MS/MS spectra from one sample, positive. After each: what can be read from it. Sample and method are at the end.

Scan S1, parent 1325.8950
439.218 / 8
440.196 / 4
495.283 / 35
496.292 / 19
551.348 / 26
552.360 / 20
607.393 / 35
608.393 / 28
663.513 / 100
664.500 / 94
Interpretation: Ion formula probably C84H127O8P2+. Another ion of the same compound would help confirm this. Some main peaks are unassigned, so the spectrum may be mixed. It comes off at 3536 s.

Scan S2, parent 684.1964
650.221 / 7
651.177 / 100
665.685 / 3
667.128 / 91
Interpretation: Likely siloxane background ion. A better scan would help confirm this. It comes off at 3537 s.

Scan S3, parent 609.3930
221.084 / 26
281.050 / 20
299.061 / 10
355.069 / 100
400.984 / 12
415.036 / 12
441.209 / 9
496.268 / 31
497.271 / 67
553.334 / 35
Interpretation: Losses from the precursor: C4H8 to 553.334. It comes off at 3539 s.

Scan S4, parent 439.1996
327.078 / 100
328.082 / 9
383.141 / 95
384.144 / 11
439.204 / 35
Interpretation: Likely formula C26H31O4P ([M+H]+, ion C26H32O4P+). It comes off at 3540 s.
Annotated peaks: 439.204 C26H32O4P+ precursor; 383.141 C22H24O4P+; 327.078 C18H16O4P+
Ranked candidates for C26H31O4P [M+H]+: bis(4-tert-butylphenyl) phenyl phosphate, CC(C)(C)c1ccc(OP(=O)(Oc2ccccc2)Oc2ccc(C(C)(C)C)cc2)cc1: 30%; bis(2-tert-butylphenyl) phenyl phosphate, CC(C)(C)c1ccccc1OP(=O)(Oc1ccccc1)Oc1ccccc1C(C)(C)C: 12%; (2,4-ditert-butylphenyl) diphenyl phosphate, CC(C)(C)c1ccc(OP(=O)(Oc2ccccc2)Oc2ccccc2)c(C(C)(C)C)c1: 3%; other: 55%

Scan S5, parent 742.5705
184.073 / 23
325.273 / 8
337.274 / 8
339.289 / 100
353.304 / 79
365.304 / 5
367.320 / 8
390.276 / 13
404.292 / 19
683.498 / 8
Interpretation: Ion formula probably C42H81NO7P+. It comes off at 3558 s.
Annotated peaks: 683.498 C39H72O7P+; 404.292 C21H43NO4P+; 390.276 C20H41NO4P+; 367.320 C23H43O3+; 365.304 C23H41O3+; 353.304 C22H41O3+; 339.289 C21H39O3+; 337.274 C21H37O3+; 325.273 C20H37O3+; 184.073 C5H15NO4P+

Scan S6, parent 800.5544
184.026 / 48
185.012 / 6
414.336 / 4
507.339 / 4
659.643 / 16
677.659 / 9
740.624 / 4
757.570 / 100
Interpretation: Ion formula probably C45H80NNaO7P+. A better scan would help confirm this. Some main peaks are unassigned, so the spectrum may be mixed. It comes off at 3565 s.

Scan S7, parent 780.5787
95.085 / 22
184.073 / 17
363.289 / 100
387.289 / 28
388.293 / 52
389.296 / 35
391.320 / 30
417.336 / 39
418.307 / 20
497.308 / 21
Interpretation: Low-mass fragments fit 95.085 C7H11+. It comes off at 3570 s.

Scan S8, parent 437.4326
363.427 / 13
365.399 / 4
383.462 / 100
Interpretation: Ion formula probably C29H57O2+. Another ion of the same compound would help confirm this. Some main peaks are unassigned, so the spectrum may be mixed. It comes off at 3586 s.

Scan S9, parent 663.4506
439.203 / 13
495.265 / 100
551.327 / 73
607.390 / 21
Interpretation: Likely Tris(2,4-di-tert-butylphenyl)phosphate, CC(C)(C)c1ccc(OP(=O)(Oc2ccc(C(C)(C)C)cc2C(C)(C)C)Oc2ccc(C(C)(C)C)cc2C(C)(C)C)c(C(C)(C)C)c1 or a close isomer (C42H63O4P, [M+H]+). Class: Organic phosphoric acids and derivatives. It comes off at 3588 s.
Annotated peaks: 607.390 C38H56O4P+; 551.327 C34H48O4P+; 495.265 C30H40O4P+; 439.203 C26H32O4P+
Ranked candidates for C42H63O4P [M+H]+: Tris(2,4-di-tert-butylphenyl)phosphate, CC(C)(C)c1ccc(OP(=O)(Oc2ccc(C(C)(C)C)cc2C(C)(C)C)Oc2ccc(C(C)(C)C)cc2C(C)(C)C)c(C(C)(C)C)c1: 40%; tris(3,5-ditert-butylphenyl) phosphate, CC(C)(C)c1cc(OP(=O)(Oc2cc(C(C)(C)C)cc(C(C)(C)C)c2)Oc2cc(C(C)(C)C)cc(C(C)(C)C)c2)cc(C(C)(C)C)c1: 4%; other: 56%

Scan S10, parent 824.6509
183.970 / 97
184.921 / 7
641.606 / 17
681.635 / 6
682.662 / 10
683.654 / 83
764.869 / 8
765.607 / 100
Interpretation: Ion formula probably C48H91NO7P+. A better scan would help confirm this. It comes off at 3592 s.

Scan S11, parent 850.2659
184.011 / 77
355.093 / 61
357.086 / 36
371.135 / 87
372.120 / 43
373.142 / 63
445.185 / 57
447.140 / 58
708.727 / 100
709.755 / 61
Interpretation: Likely siloxane background ion. A better scan would help confirm this. It comes off at 3595 s.

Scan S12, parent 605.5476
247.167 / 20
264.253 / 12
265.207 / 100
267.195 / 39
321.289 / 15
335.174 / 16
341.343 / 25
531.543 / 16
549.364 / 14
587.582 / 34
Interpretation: Ion formula probably C39H73O4+. It comes off at 3597 s.

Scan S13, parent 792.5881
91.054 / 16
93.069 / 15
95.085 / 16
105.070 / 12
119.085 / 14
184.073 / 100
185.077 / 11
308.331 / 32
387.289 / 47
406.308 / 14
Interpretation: Ion formula probably C46H83NO7P+. It comes off at 3597 s.
Annotated peaks: 406.308 C21H45NO4P+; 387.289 C25H39O3+; 308.331 C21H42N+; 184.073 C5H15NO4P+; 119.085 C9H11+; 105.070 C8H9+; 95.085 C7H11+; 93.069 C7H9+; 91.054 C7H7+

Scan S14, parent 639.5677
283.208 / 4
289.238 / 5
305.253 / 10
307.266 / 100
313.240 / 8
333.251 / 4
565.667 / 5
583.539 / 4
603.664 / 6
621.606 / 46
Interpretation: Ion formula probably C43H75O3+. A better scan would help confirm this. Some main peaks are unassigned, so the spectrum may be mixed. It comes off at 3612 s.

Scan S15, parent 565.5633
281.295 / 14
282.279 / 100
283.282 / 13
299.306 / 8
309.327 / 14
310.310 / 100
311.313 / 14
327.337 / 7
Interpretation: Likely N-[2-(hexadecanoylamino)ethyl]octadecanamide, CCCCCCCCCCCCCCCCCC(=O)NCCNC(=O)CCCCCCCCCCCCCCC or a close isomer (C36H72N2O2, [M+H]+). Class: Fatty Acyls. It comes off at 3614 s.
Annotated peaks: 327.337 C20H43N2O+; 310.310 C20H40NO+; 309.327 C20H41N2+; 299.306 C18H39N2O+; 282.279 C18H36NO+; 281.295 C18H37N2+
Ranked candidates for C36H72N2O2 [M+H]+: N-[2-(hexadecanoylamino)ethyl]octadecanamide, CCCCCCCCCCCCCCCCCC(=O)NCCNC(=O)CCCCCCCCCCCCCCC: 73%; other: 27%

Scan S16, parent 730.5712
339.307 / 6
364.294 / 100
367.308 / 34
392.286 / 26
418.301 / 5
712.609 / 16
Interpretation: Ion formula probably C41H81NO7P+. A better scan would help confirm this. It comes off at 3616 s.

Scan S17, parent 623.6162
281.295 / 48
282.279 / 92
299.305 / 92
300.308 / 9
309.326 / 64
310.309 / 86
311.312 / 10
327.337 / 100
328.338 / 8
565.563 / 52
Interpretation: Ion formula probably C38H79N4O2+. A better scan would help confirm this. It comes off at 3616 s.
Annotated peaks: 327.337 C20H43N2O+; 310.309 C20H40NO+; 309.326 C20H41N2+; 299.305 C18H39N2O+; 282.279 C18H36NO+; 281.295 C18H37N2+
Ranked candidates for C38H78N4O2 [M+H]+: CCCCCCCCCCCCCCCC(=O)NCCNCCNCCNC(=O)CCCCCCCCCCCCCCC: 27%; other: 73%

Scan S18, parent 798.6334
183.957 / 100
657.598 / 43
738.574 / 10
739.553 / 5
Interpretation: Ion formula probably C46H89NO7P+. It comes off at 3620 s.

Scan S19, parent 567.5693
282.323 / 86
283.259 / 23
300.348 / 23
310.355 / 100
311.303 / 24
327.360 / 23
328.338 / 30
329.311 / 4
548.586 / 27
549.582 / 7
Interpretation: Ion formula probably C36H73N2O2+. The selected precursor is its M+2 isotope peak. It comes off at 3621 s.

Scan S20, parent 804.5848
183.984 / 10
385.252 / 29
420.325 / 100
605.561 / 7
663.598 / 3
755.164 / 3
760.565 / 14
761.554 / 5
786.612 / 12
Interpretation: Composition C47H83NO7P+; not identified further. Class: Glycerophospholipids. A better scan would help confirm this. It comes off at 3624 s.
Annotated peaks: 760.565 C45H79NO6P+; 420.325 C29H42NO+; 385.252 C28H33O+

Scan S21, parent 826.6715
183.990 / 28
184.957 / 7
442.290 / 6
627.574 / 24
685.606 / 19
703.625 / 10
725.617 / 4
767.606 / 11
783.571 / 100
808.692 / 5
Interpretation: Ion formula probably C48H92NO9+. A better scan would help confirm this. Some main peaks are unassigned, so the spectrum may be mixed. It comes off at 3626 s.

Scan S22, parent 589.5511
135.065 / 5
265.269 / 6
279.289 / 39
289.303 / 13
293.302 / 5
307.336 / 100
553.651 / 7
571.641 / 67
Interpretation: Ion formula probably C39H73O3+. A better scan would help confirm this. It comes off at 3626 s.

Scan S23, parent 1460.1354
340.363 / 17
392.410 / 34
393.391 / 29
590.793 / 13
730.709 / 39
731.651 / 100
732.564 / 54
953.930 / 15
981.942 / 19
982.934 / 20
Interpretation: Ion formula probably C82H161N2O14P2+. Another ion of the same compound would help confirm this. Some main peaks are unassigned, so the spectrum may be mixed. It comes off at 3629 s.

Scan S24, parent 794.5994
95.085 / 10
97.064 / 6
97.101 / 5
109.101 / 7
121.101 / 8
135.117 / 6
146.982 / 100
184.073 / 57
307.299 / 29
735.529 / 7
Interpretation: Tentatively the lipid PC O-36:2 (C44H86NO7P, [M+Na]+). It comes off at 3631 s.
Annotated peaks: 735.529 C41H77NaO7P+; 307.299 C21H39O+; 146.982 C2H5NaO4P+; 135.117 C10H15+; 121.101 C9H13+; 109.101 C8H13+; 97.101 C7H13+; 97.064 C6H9O+; 95.085 C7H11+

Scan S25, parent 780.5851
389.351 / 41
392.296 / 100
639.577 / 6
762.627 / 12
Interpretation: Ion formula probably C45H83NO7P+. It comes off at 3634 s.

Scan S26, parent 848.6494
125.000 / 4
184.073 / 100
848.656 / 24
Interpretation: Likely formula C50H90NO7P ([M+H]+, ion C50H91NO7P+). A better scan would help confirm this. It comes off at 3636 s.
Annotated peaks: 848.656 C50H91NO7P+ precursor; 184.073 C5H15NO4P+

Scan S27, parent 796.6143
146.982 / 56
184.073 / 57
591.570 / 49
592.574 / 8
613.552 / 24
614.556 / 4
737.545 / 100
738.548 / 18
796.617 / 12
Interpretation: Ion formula probably C44H88NNaO7P+. Class: Glycerophospholipids. It comes off at 3645 s.
Annotated peaks: 796.617 C44H88NNaO7P+ precursor; 737.545 C41H79NaO7P+; 613.552 C39H74NaO3+; 591.570 C39H75O3+; 146.982 C2H5NaO4P+

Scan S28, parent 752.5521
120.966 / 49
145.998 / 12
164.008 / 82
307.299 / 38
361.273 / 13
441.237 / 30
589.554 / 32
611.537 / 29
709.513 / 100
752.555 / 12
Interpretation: Losses from the precursor: C2H8NO4P to 611.537. It comes off at 3649 s.

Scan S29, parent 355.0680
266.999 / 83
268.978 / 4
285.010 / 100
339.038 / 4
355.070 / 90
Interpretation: Likely siloxane background ion. It comes off at 3651 s.

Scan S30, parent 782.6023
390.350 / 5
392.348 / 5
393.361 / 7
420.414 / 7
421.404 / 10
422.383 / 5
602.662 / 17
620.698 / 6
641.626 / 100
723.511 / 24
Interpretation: Ion formula probably C45H85NO7P+. It comes off at 3653 s.

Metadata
Sample origin: Homo sapiens
MS platform: LTQ Orbitrap Velos
Material: Calu-3 2B4 cells
Method: lipidomics, positive mode
Time: 12 hours
Treatment: MERS-CoV expressing RFP infection
Study: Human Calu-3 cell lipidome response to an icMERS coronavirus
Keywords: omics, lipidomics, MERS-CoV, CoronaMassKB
